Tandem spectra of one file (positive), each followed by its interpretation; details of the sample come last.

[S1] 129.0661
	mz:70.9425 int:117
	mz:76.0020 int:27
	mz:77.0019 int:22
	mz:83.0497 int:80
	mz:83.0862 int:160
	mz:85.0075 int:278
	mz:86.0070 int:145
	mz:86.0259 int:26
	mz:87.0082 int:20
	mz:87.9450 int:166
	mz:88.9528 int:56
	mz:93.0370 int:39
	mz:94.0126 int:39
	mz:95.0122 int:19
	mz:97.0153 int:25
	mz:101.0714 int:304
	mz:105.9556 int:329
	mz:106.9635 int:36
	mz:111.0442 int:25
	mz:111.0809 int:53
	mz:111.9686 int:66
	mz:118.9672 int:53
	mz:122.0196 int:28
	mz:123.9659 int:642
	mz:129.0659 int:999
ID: Tentative composition C5H9N2O2+. Possibly formed in the source. Much of the strong signal is not assigned to this ion. Retention time: 508 s.

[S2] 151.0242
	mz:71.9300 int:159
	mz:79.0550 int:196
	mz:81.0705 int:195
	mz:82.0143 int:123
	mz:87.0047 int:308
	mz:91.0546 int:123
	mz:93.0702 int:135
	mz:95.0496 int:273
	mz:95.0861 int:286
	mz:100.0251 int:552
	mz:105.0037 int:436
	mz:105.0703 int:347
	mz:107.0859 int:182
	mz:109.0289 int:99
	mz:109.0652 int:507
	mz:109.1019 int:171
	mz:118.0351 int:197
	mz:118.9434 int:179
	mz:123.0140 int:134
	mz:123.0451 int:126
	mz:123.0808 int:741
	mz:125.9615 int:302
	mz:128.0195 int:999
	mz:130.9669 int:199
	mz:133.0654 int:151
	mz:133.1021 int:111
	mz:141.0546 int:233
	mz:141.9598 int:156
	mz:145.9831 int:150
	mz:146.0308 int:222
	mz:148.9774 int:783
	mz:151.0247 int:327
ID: No confident match or formula. Retention time: 508 s.

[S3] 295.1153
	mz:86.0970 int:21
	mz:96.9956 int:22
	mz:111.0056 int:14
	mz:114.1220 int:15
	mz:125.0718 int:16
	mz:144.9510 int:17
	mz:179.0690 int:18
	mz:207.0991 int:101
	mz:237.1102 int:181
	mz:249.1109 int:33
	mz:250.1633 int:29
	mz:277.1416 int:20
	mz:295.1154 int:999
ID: Neutral losses: CH2O2 to 249.1109. Retention time: 509 s.

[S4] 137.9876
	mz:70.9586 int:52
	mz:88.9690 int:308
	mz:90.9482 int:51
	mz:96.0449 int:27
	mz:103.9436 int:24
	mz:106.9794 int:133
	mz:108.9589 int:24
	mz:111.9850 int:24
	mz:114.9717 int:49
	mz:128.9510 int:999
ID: Likely inorganic or metal-containing ion. Confidence 0.80. Retention time: 510 s.

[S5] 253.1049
	mz:79.9475 int:46
	mz:89.9566 int:41
	mz:123.0423 int:72 C5H8NaO2+ loss of C6H10O3
	mz:123.0808 int:50 C8H11O+ loss of C3H7NaO4
	mz:137.0591 int:45
	mz:163.0728 int:97 C8H12NaO2+ loss of C3H6O3
	mz:179.0679 int:180 C8H12NaO3+ loss of C3H6O2
	mz:184.8896 int:128
	mz:193.0843 int:198 C9H14NaO3+ loss of C2H4O2
	mz:195.0995 int:974 C9H16NaO3+ loss of C2H2O2
	mz:229.9282 int:47
	mz:250.7147 int:54
	mz:253.1049 int:999 C11H18NaO5+ precursor
ID: C11H18NaO5+; most likely C11H18O5 as [M+Na]+. No structure assigned. Confidence 0.72. Retention time: 510 s.

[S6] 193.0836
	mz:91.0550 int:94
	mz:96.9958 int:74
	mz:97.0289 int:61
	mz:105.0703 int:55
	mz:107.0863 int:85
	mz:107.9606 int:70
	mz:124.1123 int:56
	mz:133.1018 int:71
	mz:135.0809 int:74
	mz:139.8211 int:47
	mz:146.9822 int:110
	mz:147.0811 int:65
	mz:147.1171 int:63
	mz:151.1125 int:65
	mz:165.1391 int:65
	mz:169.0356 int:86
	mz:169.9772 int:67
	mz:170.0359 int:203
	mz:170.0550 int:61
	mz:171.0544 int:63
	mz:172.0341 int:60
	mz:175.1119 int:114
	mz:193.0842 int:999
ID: Ion formula C9H14NaO3+; adduct and structure open. Another ion of the same compound would help confirm this. Retention time: 517 s.

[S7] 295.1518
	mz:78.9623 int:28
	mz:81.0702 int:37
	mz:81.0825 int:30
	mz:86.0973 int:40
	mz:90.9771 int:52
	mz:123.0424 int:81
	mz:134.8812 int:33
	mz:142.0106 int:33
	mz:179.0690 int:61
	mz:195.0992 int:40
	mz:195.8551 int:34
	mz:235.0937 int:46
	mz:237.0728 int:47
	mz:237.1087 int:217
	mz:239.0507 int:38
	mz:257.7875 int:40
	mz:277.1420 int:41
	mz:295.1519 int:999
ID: Neutral losses: H2O to 277.1420. Retention time: 522 s.

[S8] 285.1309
	mz:115.9645 int:57
	mz:116.9727 int:59
	mz:123.0419 int:352 C5H8NaO2+ loss of C7H14O4
	mz:137.0578 int:153 C6H10NaO2+ loss of C6H12O4
	mz:197.0786 int:303 C8H14NaO4+ loss of C4H8O2
	mz:210.8856 int:66
	mz:211.0947 int:170 C9H16NaO4+ loss of C3H6O2
	mz:220.9073 int:108
	mz:228.8947 int:45
	mz:233.9004 int:139
	mz:238.8774 int:48
	mz:256.8517 int:37
	mz:261.8957 int:161
	mz:285.1310 int:999 C12H22NaO6+ precursor
ID: Tentative composition C12H22NaO6+. Confidence 0.71. Retention time: 529 s.

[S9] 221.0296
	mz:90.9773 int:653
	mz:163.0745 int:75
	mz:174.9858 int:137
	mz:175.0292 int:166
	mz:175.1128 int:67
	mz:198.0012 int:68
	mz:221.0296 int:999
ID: Likely inorganic or metal-containing ion. Confidence 0.80. Retention time: 531 s.

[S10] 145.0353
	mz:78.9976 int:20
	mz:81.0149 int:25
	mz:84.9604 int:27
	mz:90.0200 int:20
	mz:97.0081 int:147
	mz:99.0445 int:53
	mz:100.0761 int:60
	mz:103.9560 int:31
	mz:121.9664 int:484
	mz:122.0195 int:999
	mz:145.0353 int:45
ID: Unknown. Retention time: 540 s.

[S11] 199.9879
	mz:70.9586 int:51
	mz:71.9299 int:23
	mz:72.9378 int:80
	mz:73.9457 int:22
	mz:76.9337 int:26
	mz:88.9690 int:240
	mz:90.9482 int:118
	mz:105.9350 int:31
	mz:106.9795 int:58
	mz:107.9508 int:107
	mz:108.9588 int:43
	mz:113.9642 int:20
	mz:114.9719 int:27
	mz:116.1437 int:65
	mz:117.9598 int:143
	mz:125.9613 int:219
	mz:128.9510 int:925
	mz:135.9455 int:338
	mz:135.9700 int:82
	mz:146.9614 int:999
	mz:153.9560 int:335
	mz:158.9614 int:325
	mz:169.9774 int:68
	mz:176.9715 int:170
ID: Likely inorganic or metal-containing ion. Confidence 0.80. Retention time: 545 s.

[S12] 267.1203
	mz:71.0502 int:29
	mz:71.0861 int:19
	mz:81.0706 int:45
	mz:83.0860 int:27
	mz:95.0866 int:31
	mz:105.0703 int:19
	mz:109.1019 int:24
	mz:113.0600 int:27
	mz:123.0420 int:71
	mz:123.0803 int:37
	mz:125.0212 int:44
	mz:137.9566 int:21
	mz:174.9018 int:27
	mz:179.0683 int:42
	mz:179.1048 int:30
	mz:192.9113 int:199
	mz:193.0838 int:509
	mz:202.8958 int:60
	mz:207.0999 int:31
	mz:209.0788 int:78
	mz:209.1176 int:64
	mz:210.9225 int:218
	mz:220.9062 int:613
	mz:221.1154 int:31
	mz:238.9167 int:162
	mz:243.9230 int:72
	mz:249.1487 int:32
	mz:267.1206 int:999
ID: C12H20NaO5+; most likely C12H20O5 as [M+Na]+. No structure assigned. Retention time: 548 s.

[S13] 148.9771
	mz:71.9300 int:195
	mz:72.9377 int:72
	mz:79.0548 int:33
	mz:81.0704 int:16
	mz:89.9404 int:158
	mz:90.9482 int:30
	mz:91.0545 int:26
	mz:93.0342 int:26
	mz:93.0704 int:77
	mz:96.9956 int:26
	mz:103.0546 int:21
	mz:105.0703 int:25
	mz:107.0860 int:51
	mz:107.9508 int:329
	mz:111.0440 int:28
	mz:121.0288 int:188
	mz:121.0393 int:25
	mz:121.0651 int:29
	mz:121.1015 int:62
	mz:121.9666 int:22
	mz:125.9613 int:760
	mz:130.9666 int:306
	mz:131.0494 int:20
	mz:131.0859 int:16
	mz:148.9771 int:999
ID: Probably not a sample metabolite as such: iron adduct ion, FeC2H7NO3+. Confidence 0.97. Retention time: 550 s.

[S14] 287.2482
	mz:136.1118 int:49 C9H14N+ loss of C10H17N
	mz:150.1283 int:22
	mz:152.1435 int:145 C10H18N+ loss of C9H13N
	mz:162.1148 int:25
	mz:177.1387 int:782 C11H17N2+ loss of C8H14
	mz:188.1441 int:54 C13H18N+ loss of C6H13N
	mz:244.1805 int:16
	mz:244.2059 int:277
	mz:287.2481 int:999 C19H31N2+ precursor
ID: C19H31N2+; most likely C19H30N2 as [M+H]+. No structure assigned. Confidence 0.81. Retention time: 552 s.

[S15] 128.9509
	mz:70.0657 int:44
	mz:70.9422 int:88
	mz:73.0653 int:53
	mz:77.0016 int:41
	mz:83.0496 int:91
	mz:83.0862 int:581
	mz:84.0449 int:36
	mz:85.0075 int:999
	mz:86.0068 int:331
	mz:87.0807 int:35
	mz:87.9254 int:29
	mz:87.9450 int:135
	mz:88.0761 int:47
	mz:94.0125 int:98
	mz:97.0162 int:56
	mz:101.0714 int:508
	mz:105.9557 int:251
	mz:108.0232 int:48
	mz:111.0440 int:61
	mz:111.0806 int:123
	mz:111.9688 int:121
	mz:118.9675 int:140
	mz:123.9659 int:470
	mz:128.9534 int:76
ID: Unassigned. Retention time: 554 s.

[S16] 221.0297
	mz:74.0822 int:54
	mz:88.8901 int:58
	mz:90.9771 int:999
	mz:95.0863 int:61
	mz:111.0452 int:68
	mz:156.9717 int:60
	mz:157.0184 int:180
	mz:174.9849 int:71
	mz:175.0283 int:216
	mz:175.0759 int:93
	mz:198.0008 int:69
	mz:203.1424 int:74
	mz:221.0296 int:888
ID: Likely inorganic or metal-containing ion. Confidence 0.80. Retention time: 555 s.

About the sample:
Acquired on: Q Exactive
Study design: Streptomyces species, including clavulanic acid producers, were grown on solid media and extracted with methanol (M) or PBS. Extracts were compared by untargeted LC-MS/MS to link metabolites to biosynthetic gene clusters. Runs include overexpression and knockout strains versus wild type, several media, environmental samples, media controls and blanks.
Sample: run type: blank
Dataset: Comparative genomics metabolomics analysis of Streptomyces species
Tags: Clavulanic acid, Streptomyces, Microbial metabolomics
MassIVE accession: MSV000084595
